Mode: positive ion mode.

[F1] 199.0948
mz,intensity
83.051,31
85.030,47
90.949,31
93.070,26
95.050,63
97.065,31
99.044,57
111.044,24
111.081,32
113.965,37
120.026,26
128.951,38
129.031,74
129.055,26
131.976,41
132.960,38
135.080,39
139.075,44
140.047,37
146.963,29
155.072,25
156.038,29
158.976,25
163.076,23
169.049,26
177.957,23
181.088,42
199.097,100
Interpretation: Neutral losses: C2H4O2 to 139.075. Fragments with one fitting formula: 129.055 C6H9O3+, 111.081 C7H11O+, 111.044 C6H7O2+. Retention 32 s.

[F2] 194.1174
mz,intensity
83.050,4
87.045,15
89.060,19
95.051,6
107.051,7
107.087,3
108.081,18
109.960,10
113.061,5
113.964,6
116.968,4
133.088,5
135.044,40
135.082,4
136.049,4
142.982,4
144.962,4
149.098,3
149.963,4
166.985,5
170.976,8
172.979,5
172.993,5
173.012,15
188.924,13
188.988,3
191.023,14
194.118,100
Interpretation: Likely formula C11H15NO2 ([M+H]+, ion C11H16NO2+). Retention 32 s.

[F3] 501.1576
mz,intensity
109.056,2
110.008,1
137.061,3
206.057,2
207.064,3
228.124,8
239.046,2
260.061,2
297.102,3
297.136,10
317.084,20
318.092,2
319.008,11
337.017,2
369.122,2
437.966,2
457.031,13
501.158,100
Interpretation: Ion formula C20H30NaO13+; adduct and structure open. A better scan would help confirm this. Retention 38 s.

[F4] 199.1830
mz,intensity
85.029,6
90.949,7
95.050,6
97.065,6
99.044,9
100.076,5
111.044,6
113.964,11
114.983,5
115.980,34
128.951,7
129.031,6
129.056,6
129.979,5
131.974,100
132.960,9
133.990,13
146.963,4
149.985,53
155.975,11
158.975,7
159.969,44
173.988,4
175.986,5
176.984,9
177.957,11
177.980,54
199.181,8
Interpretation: Fragments with one fitting formula: 100.076 C5H10NO+. Retention 31 s.

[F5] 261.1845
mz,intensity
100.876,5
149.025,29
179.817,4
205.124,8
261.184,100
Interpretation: Ion formula probably C17H25O2+. A better scan would help confirm this. Retention 21 s.

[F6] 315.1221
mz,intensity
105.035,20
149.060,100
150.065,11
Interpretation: Likely Diethylene glycol dibenzoate, O=C(OCCOCCOC(=O)c1ccccc1)c1ccccc1 or a close isomer (C18H18O5, [M+H]+). Estimated probability 0.89. Retention 4 s.
Peak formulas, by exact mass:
  149.060 = C9H9O2+
Ranked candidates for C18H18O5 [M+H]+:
  Diethylene glycol dibenzoate, O=C(OCCOCCOC(=O)c1ccccc1)c1ccccc1 0.42
  something else 0.58

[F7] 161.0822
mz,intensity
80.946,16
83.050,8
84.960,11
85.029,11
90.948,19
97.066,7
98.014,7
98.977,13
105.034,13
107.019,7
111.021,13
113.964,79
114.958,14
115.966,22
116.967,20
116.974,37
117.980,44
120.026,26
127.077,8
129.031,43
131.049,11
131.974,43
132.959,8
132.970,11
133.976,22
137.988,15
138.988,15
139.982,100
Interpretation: Reads as inorganic or metal-containing ion. Estimated probability 0.80. Retention 31 s.

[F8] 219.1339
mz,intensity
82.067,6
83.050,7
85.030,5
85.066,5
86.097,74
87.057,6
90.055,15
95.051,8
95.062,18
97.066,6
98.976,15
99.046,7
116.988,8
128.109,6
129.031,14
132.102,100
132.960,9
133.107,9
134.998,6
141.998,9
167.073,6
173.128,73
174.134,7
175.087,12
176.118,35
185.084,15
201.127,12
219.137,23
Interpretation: [M+H]+ of C9H18N2O4; a weak lead is Serylleucine, CC(C)CC(NC(=O)C(N)CO)C(=O)O or something close to it. A better scan would help confirm this. Estimated probability 0.66. Retention 32 s.
Peak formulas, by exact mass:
  86.097 = C5H12N+
  90.055 = C3H8NO2+
  132.102 = C6H14NO2+ (loss of C3H5NO2)
  173.128 = C8H17N2O2+ (loss of CH2O2)
Ranked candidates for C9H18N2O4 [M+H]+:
  Serylleucine, CC(C)CC(NC(=O)C(N)CO)C(=O)O 0.66
  Ser-Ile, CCC(C)C(NC(=O)C(N)CO)C(=O)O 0.05
  something else 0.29

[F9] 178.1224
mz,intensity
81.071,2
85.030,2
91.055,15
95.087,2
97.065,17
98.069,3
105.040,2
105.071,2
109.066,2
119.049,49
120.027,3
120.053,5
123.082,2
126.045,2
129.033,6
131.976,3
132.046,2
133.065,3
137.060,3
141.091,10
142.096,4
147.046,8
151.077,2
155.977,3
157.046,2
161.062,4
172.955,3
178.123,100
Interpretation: Ion formula probably C11H16NO+. Estimated probability 0.81. Retention 36 s.
Peak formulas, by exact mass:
  91.055 = C7H7+ (loss of C4H9NO)
  97.065 = C6H9O+ (loss of C5H7N)
  119.049 = C8H7O+ (loss of C3H9N)
  133.065 = C9H9O+ (loss of C2H7N)
  178.123 = precursor

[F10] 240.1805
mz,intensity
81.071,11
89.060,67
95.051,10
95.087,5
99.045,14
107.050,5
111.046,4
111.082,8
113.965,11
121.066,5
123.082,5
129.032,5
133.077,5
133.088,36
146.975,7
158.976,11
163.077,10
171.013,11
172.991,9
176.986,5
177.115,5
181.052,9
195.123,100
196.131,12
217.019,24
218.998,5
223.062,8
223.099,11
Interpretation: [M+NH4]+ of C10H22O5, probably 3,6,9,12-Tetraoxatetradecan-1-ol, CCOCCOCCOCCOCCO. A better scan would help confirm this. Estimated probability 0.72. Retention 36 s.
Peak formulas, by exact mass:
  89.060 = C4H9O2+
  95.087 = C7H11+
  195.123 = C8H19O5+ (loss of C2H7N)
Ranked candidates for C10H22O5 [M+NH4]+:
  3,6,9,12-Tetraoxatetradecan-1-ol, CCOCCOCCOCCOCCO 0.72
  something else 0.28

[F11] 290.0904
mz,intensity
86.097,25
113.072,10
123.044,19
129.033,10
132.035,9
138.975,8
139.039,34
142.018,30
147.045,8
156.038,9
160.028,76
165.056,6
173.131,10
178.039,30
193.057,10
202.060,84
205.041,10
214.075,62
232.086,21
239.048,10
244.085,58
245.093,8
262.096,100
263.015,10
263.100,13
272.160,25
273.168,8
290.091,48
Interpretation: Reads as metal adduct ion. Estimated probability 0.57. Retention 36 s.

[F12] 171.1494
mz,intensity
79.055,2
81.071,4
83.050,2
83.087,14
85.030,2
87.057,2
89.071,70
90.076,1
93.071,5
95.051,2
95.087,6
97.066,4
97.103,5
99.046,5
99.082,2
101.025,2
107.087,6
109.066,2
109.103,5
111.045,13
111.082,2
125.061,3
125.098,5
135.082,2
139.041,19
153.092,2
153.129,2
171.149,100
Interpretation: Likely formula C9H18N2O ([M+H]+, ion C9H19N2O+). Estimated probability 0.90. Retention 3 s.
Peak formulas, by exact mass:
  89.071 = C3H9N2O+ (loss of C6H10)
  171.149 = precursor
Ranked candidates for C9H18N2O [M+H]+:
  3-Cyclohexyl-1,1-dimethylurea, CN(C)C(=O)NC1CCCCC1 0.25
  1-Cyclohexyl-3-ethylurea, CCNC(=O)NC1CCCCC1 0.05
  something else 0.70

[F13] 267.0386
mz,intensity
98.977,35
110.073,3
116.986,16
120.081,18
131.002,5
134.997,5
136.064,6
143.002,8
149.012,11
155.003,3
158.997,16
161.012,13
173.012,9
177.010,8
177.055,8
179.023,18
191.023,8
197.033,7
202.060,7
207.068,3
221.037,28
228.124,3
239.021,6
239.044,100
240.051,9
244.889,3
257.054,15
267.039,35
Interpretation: Reads as metal adduct ion. Estimated probability 0.75. Retention 34 s.

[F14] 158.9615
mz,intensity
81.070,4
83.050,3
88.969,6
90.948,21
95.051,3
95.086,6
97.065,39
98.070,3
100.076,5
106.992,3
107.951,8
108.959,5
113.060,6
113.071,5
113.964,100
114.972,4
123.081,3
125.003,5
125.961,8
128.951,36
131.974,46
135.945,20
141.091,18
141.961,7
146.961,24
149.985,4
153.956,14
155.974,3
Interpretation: Reads as iron adduct ion (FeC3H5NO3+). Estimated probability 0.97. Retention 36 s.

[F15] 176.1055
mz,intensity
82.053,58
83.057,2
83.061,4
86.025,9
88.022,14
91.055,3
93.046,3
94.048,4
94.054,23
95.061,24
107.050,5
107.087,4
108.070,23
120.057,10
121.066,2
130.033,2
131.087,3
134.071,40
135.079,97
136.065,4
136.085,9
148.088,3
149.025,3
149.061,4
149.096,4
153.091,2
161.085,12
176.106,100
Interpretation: Fragments with one fitting formula: 134.071 C7H8N3+. Retention 3 s.

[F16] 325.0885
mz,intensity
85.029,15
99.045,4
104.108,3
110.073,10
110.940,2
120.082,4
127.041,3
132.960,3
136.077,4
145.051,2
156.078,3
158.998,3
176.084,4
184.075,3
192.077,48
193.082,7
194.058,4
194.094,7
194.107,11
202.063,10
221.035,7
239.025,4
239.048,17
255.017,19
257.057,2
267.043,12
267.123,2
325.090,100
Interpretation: Ion formula probably C13H18NaO8+. A better scan would help confirm this. Estimated probability 0.79. Retention 35 s.
Peak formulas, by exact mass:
  85.029 = C4H5O2+
  194.094 = C11H14O3+•
  202.063 = C12H10O3+•
  325.090 = precursor

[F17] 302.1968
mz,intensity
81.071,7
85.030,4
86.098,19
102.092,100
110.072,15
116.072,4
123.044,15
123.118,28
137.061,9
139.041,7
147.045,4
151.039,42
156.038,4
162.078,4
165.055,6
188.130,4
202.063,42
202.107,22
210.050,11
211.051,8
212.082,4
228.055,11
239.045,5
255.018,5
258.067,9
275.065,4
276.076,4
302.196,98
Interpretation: Ion formula probably C15H28NO5+. Estimated probability 0.60. Retention 40 s.
Peak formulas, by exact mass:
  102.092 = C5H12NO+
  123.044 = C7H7O2+
  151.039 = C8H7O3+
  165.055 = C9H9O3+
  202.107 = C9H16NO4+
  302.196 = precursor
Ranked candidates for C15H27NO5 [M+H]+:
  CCON1C(C)(C)CC(OC(=O)CCC(=O)O)CC1(C)C 0.07
  CC1(C)CC(OC(=O)CCC(=O)O)CC(C)(C)N1CCO 0.04
  something else 0.89

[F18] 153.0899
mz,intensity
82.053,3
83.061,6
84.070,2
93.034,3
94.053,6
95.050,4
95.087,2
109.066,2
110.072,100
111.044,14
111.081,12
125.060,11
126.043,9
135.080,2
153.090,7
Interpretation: Likely formula C9H12O2 ([M+H]+, ion C9H13O2+). Retention 10 s.

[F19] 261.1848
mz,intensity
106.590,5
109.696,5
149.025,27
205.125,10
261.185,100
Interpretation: Ion formula probably C17H25O2+. A better scan would help confirm this. Retention 10 s.

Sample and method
Listed for the study as a whole: Homo sapiens, environmental samples
MS platform: Orbitrap (Q-Exactive)
Preparation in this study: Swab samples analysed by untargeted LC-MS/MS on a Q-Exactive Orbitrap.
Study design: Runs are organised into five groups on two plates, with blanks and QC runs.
Material: swab
